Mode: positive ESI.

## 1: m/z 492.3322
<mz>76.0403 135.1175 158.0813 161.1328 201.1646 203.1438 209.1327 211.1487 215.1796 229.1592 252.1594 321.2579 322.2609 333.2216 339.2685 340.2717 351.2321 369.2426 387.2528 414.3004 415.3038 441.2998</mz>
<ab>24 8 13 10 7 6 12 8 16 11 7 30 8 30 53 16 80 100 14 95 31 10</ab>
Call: Likely formula C28H45NO6 ([M+H]+, ion C28H46NO6+). RT 12.1 min.

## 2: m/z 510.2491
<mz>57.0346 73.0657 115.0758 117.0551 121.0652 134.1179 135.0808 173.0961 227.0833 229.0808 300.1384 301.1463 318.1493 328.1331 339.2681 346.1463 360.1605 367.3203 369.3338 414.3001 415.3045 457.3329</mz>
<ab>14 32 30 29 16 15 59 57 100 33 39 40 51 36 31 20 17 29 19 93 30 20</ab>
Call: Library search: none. Formula: undetermined. By mass alone: 135.0808 C9H11O+, 134.1179 C6H16NO2+, 121.0652 C8H9O+, 117.0551 C5H9O3+, 115.0758 C6H11O2+, 73.0657 C4H9O+. RT 12.1 min.

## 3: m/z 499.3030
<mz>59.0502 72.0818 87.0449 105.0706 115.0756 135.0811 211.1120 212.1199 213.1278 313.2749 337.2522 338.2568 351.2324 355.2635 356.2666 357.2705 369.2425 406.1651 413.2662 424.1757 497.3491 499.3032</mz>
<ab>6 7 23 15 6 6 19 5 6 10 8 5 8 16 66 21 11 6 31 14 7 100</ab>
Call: Likely formula C28H44O6 ([M+Na]+, ion C28H44NaO6+). Estimated probability 0.83. RT 12.1 min.
Fragment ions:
59.0502 = C3H7O+
87.0449 = C4H7O2+
105.0706 = C8H9+
115.0756 = C6H11O2+
135.0811 = C9H11O+
211.1120 = C15H15O+
213.1278 = C15H17O+
313.2749 = C19H37O3+
337.2522 = C22H34NaO+
351.2324 = C22H32NaO2+
413.2662 = C24H38NaO4+ (loss of C4H6O2)
499.3032 = precursor

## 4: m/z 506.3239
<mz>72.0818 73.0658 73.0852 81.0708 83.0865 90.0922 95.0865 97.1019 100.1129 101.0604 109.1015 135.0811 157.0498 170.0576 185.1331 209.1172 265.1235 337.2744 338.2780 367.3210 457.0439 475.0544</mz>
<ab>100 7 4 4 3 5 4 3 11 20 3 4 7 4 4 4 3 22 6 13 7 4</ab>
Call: Likely formula C25H48NO7P ([M+H]+, ion C25H49NO7P+). Estimated probability 0.88. RT 12.1 min.
Fragment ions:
72.0818 = C4H10N+
73.0658 = C4H9O+
81.0708 = C6H9+
90.0922 = C4H12NO+
100.1129 = C6H14N+
101.0604 = C5H9O2+
157.0498 = C7H9O4+
185.1331 = C14H17+
337.2744 = C21H37O3+
367.3210 = C23H43O3+
Possible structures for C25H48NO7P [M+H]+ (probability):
CCCCCC=CCC=CCCCCCCCC(=O)OC(CO)COP(=O)(O)OCCN(C)C: 0.14
CCCCCC=CCC=CCCCCCCCC(=O)OCC(O)COP(=O)(O)OCCN(C)C (in silico): 0.10
not listed: 0.76

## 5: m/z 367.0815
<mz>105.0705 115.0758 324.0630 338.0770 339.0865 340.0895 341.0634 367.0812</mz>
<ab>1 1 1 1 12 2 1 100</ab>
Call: Best ion formula, uncertain: C20H15O7+. Estimated probability 0.61. RT 12.1 min.
Fragment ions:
105.0705 = C8H9+
339.0865 = C19H15O6+ (loss of CO)
367.0812 = precursor
Possible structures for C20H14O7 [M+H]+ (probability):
6,8-O-Dimethylversicolorin A, COc1cc(OC)c2c(c1)C(=O)c1cc3c(c(O)c1C2=O)C1C=COC1O3: 0.23
6-deoxybikaverin, COC1=CC(=O)c2c(cc3oc4cc(OC)cc(C)c4c(=O)c3c2O)C1=O: 0.06
not listed: 0.71

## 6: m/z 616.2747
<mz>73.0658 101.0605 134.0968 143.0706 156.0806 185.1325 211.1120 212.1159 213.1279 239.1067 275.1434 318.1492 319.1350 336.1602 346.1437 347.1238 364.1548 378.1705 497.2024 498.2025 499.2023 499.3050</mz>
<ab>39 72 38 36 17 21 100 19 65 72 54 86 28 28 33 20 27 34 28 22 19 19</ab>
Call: Likely formula C32H41NO11 ([M+H]+, ion C32H42NO11+). Estimated probability 0.80. RT 12.1 min.
Fragment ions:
73.0658 = C4H9O+
101.0605 = C5H9O2+
134.0968 = C9H12N+
143.0706 = C7H11O3+
156.0806 = C11H10N+
185.1325 = C14H17+
211.1120 = C15H15O+
213.1279 = C15H17O+
239.1067 = C16H15O2+
275.1434 = C20H19O+
318.1492 = C21H20NO2+
319.1350 = C21H19O3+
336.1602 = C21H22NO3+
346.1437 = C22H20NO3+
347.1238 = C14H21NO9+•
364.1548 = C22H22NO4+
378.1705 = C23H24NO4+
497.2024 = C24H33O11+
499.2023 = C30H29NO6+•

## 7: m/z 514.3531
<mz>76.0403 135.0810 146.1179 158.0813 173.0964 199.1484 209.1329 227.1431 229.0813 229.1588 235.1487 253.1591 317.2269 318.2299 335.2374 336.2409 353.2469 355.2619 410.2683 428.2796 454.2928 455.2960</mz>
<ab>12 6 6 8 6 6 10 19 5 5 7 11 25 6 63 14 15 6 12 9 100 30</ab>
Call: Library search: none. Formula: undetermined. By mass alone: 146.1179 C7H16NO2+, 135.0810 C9H11O+, 76.0403 C2H6NO2+. RT 12.1 min.

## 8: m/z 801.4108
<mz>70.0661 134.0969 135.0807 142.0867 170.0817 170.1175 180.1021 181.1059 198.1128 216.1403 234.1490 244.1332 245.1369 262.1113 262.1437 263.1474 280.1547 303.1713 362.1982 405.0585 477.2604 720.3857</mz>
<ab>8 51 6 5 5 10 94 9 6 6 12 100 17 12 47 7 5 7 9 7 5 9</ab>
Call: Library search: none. Formula: undetermined. By mass alone: 170.0817 C8H12NO3+, 142.0867 C7H12NO2+, 134.0969 C9H12N+, 70.0661 C4H8N+. RT 12.1 min.

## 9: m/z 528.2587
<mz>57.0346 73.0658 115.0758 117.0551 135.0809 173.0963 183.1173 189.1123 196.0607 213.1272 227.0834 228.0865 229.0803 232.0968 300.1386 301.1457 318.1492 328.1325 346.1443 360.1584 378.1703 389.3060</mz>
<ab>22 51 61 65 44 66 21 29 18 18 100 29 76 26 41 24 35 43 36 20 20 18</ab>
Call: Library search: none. Formula: undetermined. By mass alone: 135.0809 C9H11O+, 117.0551 C5H9O3+, 115.0758 C6H11O2+, 73.0658 C4H9O+. RT 12.1 min.

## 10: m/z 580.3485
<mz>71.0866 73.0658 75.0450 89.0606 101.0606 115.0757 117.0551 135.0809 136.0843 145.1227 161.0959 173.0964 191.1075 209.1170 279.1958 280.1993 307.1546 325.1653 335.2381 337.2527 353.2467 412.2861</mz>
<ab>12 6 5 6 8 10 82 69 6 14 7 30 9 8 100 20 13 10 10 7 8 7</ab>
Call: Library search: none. Formula: undetermined. By mass alone: 145.1227 C8H17O2+, 135.0809 C9H11O+, 117.0551 C5H9O3+, 115.0757 C6H11O2+, 101.0606 C5H9O2+, 89.0606 C4H9O2+, 75.0450 C3H7O2+, 73.0658 C4H9O+. RT 12.1 min.

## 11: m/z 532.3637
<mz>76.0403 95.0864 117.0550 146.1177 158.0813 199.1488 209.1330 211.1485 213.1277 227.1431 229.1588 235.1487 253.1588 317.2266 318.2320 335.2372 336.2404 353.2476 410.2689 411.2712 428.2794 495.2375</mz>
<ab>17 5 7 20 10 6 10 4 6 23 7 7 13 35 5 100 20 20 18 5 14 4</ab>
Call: Best ion formula, uncertain: C31H50NO6+. RT 12.1 min.

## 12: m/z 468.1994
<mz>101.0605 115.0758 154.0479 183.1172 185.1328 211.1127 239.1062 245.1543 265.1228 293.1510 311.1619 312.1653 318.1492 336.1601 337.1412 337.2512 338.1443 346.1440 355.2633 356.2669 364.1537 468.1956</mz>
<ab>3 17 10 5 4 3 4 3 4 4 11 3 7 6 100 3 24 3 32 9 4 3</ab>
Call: Likely formula C24H31NO7 ([M+Na]+, ion C24H31NNaO7+). Estimated probability 0.86. RT 12.1 min.
Fragment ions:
115.0758 = C6H11O2+
154.0479 = C5H9NNaO3+
183.1172 = C14H15+
185.1328 = C14H17+
239.1062 = C14H16NaO2+
293.1510 = C18H22NaO2+
311.1619 = C18H24NaO3+
318.1492 = C21H20NO2+
336.1601 = C21H22NO3+
337.1412 = C19H22NaO4+
468.1956 = precursor

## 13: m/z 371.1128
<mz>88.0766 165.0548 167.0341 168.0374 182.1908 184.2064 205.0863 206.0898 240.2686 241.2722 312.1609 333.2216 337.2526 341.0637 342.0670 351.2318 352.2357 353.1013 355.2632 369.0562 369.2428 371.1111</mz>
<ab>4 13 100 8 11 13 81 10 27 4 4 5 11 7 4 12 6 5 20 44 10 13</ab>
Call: Likely formula C20H18O7 ([M+H]+, ion C20H19O7+). Estimated probability 0.83. RT 12.1 min.
Fragment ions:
165.0548 = C9H9O3+
167.0341 = C8H7O4+
205.0863 = C12H13O3+
371.1111 = precursor

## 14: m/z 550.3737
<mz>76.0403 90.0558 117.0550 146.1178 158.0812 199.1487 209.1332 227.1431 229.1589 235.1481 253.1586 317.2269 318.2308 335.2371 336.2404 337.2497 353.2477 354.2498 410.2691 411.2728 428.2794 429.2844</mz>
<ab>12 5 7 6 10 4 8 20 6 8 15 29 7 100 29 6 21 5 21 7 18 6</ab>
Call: Likely formula C31H51NO7 ([M+H]+, ion C31H52NO7+). Some main peaks are unassigned, so the spectrum may be mixed. RT 12.1 min.

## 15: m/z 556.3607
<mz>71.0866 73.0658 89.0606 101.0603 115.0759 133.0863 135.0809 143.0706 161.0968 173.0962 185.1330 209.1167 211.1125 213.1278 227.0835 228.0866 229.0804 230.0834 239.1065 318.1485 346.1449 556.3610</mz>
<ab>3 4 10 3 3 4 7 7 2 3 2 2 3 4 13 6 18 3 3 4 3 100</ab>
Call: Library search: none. Formula: undetermined. By mass alone: 135.0809 C9H11O+, 133.0863 C6H13O3+, 115.0759 C6H11O2+, 101.0603 C5H9O2+, 89.0606 C4H9O2+. Possible markers: 133.0863 (polyethylene glycol unit), 89.0606 (polyethylene glycol unit). RT 12.1 min.

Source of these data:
Organism or sample type: Fusarium fujikuroi
Acquired on: Q Exactive
Sample metadata: material: culture extract; medium: low-nitrogen ICI medium (6 mM NH4NO3); treatment: conditioned medium of R. solanacearum ΔrmyA mutant (no ralsolamycin)
Data set: Fusarium
MassIVE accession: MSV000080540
